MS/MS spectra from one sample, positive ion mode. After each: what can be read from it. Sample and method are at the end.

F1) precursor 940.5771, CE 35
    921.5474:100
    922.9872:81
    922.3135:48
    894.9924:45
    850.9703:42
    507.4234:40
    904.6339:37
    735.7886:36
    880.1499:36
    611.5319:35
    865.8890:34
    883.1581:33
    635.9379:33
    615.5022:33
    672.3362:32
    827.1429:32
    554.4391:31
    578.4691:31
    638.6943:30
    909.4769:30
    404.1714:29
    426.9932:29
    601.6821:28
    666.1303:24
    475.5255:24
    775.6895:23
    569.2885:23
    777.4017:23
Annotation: Ion formula probably C53H82NO13+. Much of the strong signal is not assigned to this ion. Retention time: 5843 s.

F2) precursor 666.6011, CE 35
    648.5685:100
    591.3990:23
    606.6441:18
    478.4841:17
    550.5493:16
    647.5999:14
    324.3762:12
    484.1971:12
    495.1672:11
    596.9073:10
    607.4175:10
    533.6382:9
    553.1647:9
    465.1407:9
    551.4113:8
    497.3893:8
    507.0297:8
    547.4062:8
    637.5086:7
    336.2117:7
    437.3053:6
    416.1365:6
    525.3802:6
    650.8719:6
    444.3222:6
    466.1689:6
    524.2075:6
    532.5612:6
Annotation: Ion formula probably C41H80NO5+. This scan alone may not settle the call. Retention time: 5830 s.
Annotated peaks: 550.5493 C40H70+• | 648.5685 C41H76O5+•

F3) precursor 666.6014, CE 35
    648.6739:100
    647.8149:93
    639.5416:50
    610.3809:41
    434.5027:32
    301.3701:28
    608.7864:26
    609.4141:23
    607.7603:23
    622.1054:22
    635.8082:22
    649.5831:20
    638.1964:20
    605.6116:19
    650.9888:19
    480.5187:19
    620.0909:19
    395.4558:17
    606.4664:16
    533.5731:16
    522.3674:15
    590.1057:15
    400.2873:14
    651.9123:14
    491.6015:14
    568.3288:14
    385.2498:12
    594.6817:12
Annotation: Ion formula probably C41H80NO5+. This scan alone may not settle the call. Much of the strong signal is not assigned to this ion. Retention time: 5853 s.

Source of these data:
Listed for the study as a whole: Petroselinum crispum, blank sample
Mass spectrometer: LTQ-FT (Thermo Fisher Scientific)
Sample metadata: cultivar: Paramount; organism: Petroselinum crispum; treatment: cultivation shelf grown; tissue: shoot
Title: LC-MS analysis of parsley
Repository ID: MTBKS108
